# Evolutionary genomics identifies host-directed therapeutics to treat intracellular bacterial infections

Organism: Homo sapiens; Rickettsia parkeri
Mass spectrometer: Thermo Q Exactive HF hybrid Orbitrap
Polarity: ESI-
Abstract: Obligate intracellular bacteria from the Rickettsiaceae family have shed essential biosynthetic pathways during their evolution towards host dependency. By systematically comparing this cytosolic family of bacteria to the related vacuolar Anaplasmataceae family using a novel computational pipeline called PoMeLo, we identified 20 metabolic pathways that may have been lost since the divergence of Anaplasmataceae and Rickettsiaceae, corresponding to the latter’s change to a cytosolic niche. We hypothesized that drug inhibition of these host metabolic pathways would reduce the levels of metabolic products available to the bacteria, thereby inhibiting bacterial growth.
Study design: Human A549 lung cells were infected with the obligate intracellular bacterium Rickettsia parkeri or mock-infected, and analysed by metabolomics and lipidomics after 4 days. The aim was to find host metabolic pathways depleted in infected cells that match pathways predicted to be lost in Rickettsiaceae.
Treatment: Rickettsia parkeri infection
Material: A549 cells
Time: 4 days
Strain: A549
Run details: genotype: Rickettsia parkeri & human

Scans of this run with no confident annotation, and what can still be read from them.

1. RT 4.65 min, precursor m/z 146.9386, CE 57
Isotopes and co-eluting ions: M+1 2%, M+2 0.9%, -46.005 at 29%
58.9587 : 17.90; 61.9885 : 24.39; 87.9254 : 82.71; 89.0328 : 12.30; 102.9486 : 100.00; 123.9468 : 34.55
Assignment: Likely inorganic or metal-containing ion.

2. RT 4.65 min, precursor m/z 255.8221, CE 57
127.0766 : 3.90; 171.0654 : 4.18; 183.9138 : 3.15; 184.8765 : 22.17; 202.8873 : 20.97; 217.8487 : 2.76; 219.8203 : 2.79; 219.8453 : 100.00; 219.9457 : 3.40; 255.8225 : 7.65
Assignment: Likely inorganic or metal-containing ion.

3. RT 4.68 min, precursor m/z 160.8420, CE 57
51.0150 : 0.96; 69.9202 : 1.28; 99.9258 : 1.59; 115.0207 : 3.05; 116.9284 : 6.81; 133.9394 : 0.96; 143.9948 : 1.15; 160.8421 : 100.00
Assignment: Likely inorganic or metal-containing ion.

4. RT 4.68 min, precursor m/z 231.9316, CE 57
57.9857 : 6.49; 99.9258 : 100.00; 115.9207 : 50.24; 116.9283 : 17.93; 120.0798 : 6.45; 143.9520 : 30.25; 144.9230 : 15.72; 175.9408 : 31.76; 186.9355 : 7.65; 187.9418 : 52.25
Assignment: Likely inorganic or metal-containing ion.

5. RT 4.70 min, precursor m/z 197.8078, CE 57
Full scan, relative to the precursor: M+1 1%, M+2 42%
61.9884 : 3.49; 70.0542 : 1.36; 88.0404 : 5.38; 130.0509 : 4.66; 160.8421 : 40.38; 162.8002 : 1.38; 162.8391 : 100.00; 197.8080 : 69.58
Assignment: Likely inorganic or metal-containing ion. This scan alone may not settle the call.

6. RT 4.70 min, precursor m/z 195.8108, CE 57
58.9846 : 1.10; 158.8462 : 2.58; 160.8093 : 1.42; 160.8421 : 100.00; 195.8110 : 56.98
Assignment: Likely inorganic or metal-containing ion.

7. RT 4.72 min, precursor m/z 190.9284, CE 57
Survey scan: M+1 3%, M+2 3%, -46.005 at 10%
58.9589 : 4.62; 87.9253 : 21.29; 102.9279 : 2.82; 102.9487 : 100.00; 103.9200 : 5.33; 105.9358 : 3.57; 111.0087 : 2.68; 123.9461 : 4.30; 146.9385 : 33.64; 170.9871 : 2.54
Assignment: Likely inorganic or metal-containing ion.

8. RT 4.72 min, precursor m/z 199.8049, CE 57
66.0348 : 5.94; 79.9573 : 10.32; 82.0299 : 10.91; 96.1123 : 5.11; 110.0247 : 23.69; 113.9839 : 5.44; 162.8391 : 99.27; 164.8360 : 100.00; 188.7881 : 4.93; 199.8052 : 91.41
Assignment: Likely inorganic or metal-containing ion. This scan alone may not settle the call.

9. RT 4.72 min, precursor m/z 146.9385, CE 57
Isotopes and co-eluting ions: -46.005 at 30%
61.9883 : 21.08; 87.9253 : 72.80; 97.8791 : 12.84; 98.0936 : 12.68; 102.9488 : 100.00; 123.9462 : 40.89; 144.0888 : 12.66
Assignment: Likely iron adduct ion: FeC2H3O4-.

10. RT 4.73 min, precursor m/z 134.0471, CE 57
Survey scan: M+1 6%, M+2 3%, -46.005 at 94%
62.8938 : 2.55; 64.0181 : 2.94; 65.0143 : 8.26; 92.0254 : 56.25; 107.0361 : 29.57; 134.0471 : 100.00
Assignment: The ion is C5H4N5-. This scan alone may not settle the call.
Assigned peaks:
- 134.0471 C5H4N5- (precursor)
- 107.0361 C4H3N4- (loss of HCN)
- 92.0254 C4H2N3- (loss of CH2N2)
- 65.0143 C3HN2- (loss of C2H3N3)

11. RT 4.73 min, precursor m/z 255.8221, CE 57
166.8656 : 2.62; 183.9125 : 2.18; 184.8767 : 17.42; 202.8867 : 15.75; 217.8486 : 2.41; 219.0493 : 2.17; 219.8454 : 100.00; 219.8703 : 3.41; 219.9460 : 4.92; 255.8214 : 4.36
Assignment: Likely inorganic or metal-containing ion.

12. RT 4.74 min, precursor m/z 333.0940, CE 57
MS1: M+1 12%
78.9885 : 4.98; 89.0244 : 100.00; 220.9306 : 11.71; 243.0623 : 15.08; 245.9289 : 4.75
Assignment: Candidate ion formulas, none certain: C12H17N2O9- (64% of fragment height). If right, neutral C12H18N2O9, [M-H]-. If C12H17N2O9-: main product ions: 243.0623 C9H11N2O6-, 89.0244 C3H5O3-.

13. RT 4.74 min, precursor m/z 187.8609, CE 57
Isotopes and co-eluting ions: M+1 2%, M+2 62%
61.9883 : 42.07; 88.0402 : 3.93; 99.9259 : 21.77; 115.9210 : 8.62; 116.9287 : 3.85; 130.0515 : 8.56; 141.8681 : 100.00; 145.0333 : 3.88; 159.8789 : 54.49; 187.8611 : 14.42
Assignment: Likely inorganic or metal-containing ion.

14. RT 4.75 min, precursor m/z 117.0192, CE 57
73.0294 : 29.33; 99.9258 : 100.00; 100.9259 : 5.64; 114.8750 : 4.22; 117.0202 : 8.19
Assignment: Ion C4H5O4-, likely [M-H]- of C4H6O4; structure open. The spectrum may be mixed.

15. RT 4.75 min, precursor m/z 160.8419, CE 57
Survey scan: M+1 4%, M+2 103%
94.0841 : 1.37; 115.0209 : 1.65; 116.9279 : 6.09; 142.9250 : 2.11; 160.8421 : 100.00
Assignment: Likely inorganic or metal-containing ion. This scan alone may not settle the call.

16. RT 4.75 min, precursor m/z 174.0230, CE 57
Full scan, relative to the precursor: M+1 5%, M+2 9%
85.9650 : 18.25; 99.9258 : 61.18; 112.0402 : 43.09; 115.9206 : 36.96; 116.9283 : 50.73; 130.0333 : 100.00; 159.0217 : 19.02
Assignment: Tentative composition C6H8NO3S-. Much of the strong signal is not assigned to this ion.

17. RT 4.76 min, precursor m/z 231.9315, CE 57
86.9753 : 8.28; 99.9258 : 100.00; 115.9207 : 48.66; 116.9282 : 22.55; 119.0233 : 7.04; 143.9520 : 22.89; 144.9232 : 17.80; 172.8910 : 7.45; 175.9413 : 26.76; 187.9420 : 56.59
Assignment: Likely inorganic or metal-containing ion.

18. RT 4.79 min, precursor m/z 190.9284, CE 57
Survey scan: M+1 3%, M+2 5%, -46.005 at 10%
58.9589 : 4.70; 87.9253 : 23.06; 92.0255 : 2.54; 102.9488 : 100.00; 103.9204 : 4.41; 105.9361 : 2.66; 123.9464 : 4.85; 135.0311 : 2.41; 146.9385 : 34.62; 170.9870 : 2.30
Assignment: Likely inorganic or metal-containing ion.

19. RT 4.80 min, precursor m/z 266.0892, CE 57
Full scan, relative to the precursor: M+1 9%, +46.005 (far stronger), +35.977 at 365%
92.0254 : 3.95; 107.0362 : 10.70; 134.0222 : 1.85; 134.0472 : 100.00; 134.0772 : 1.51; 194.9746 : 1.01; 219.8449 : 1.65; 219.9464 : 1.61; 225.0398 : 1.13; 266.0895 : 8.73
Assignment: Tentatively Adenosine, Nc1ncnc2c1ncn2C1OC(CO)C(O)C1O or a related isomer (C10H13N5O4, [M-H]-).
Assigned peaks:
- 266.0895 C10H12N5O4- (precursor)
- 134.0472 C5H4N5- (loss of C5H8O4)
- 107.0362 C4H3N4- (loss of C6H9NO4)
Structure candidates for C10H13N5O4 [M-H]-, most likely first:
- Adenosine, Nc1ncnc2c1ncn2C1OC(CO)C(O)C1O 0.24
- Nc1nncc2c1ncn2C1OC(CO)C(O)C1O 0.03
- none of these 0.73

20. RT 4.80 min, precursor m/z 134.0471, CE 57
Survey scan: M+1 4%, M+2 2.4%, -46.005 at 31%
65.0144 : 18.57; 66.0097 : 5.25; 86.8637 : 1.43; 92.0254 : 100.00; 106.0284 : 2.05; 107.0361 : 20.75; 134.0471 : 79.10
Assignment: The ion is C5H4N5-. This scan alone may not settle the call.
Assigned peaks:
- 134.0471 C5H4N5- (precursor)
- 107.0361 C4H3N4- (loss of HCN)
- 92.0254 C4H2N3- (loss of CH2N2)
- 65.0144 C3HN2- (loss of C2H3N3)

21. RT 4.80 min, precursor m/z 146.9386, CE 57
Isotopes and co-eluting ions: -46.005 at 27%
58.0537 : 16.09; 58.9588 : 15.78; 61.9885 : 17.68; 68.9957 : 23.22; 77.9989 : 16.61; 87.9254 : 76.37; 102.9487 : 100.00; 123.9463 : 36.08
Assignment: Likely iron adduct ion: FeC2H3O4-.

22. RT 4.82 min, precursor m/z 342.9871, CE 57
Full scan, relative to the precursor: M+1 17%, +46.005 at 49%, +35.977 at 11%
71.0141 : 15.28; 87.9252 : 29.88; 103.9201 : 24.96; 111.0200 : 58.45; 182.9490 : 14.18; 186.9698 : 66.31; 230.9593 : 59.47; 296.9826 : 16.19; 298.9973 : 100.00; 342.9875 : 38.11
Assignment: Likely inorganic or metal-containing ion.

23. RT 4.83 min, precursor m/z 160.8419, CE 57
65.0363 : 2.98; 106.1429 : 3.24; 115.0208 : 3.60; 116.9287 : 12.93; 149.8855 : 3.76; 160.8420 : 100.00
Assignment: Likely inorganic or metal-containing ion. This scan alone may not settle the call.

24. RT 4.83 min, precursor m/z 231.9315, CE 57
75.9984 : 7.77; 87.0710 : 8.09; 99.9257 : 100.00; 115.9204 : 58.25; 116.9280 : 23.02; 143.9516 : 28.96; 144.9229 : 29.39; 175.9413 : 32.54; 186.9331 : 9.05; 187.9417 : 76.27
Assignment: Likely inorganic or metal-containing ion.

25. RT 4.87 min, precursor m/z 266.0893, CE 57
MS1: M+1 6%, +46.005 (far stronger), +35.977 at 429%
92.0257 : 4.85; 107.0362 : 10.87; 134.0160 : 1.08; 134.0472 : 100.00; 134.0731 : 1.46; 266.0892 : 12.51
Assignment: Likely Adenosine, Nc1ncnc2c1ncn2C1OC(CO)C(O)C1O (C10H13N5O4, [M-H]-).
Assigned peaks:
- 266.0892 C10H12N5O4- (precursor)
- 134.0472 C5H4N5- deprotonated adenine
- 107.0362 C4H3N4- (loss of C6H9NO4)
- 92.0257 C4H2N3- (loss of C6H10N2O4)
Structure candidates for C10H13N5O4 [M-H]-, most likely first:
- Adenosine, Nc1ncnc2c1ncn2C1OC(CO)C(O)C1O 0.78
- none of these 0.22

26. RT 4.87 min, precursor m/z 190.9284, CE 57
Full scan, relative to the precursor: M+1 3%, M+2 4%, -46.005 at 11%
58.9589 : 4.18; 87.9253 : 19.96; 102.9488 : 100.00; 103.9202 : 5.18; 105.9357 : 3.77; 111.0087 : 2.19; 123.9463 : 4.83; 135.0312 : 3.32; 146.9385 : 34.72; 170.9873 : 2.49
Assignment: Likely inorganic or metal-containing ion.

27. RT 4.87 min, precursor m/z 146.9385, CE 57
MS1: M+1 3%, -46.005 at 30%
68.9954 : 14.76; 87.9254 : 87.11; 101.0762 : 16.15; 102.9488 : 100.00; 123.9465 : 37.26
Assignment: Likely iron adduct ion: FeC2H3O4-.

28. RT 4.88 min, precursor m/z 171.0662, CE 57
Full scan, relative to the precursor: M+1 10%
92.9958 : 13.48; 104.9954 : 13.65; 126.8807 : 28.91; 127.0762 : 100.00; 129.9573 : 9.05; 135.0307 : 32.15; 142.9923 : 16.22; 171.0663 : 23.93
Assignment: The ion is C8H11O4-. This scan alone may not settle the call.

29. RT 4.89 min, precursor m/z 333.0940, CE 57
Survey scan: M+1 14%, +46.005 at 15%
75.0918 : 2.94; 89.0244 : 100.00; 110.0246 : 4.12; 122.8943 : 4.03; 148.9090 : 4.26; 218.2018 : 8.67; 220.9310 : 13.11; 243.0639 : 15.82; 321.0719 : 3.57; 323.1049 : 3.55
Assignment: Tentative composition C12H17N2O9-. This scan alone may not settle the call.
Assigned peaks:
- 110.0246 C5H4NO2-
- 89.0244 C3H5O3-

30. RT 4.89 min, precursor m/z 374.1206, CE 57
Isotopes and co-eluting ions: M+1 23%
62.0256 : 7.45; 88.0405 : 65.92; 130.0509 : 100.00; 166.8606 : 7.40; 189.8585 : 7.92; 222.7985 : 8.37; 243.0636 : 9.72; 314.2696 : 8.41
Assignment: Candidate ion formulas, none certain: C14H20N3O9- (51% of fragment height).
